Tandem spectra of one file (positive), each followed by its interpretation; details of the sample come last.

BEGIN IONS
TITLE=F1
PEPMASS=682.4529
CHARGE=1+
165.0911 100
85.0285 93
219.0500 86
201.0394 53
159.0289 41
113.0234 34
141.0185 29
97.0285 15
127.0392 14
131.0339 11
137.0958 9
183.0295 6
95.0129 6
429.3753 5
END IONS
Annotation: Peaks explained: 165.0911 C10H13O2+, 85.0285 C4H5O2+. Ion C37H64NO10+, likely [M+NH4]+ of C37H60O10; structure open. Class: Prenol lipids. It comes off at 8.7 min.

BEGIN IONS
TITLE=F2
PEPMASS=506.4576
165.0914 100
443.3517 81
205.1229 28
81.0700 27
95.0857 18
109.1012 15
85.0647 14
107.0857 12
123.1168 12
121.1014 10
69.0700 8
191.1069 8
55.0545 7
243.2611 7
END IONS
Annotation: Small ions: 109.1012 C8H13+, 95.0857 C7H11+, 81.0700 C6H9+. It comes off at 9.0 min.

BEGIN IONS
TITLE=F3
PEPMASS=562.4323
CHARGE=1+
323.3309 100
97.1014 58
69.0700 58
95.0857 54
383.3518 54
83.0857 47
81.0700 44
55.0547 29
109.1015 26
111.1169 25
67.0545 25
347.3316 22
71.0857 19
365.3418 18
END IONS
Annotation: Small ions: 97.1014 C7H13+, 95.0857 C7H11+, 69.0700 C5H9+. It comes off at 9.2 min.

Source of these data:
Sample origin: Mus musculus
Instrument: Q Exactive
Title: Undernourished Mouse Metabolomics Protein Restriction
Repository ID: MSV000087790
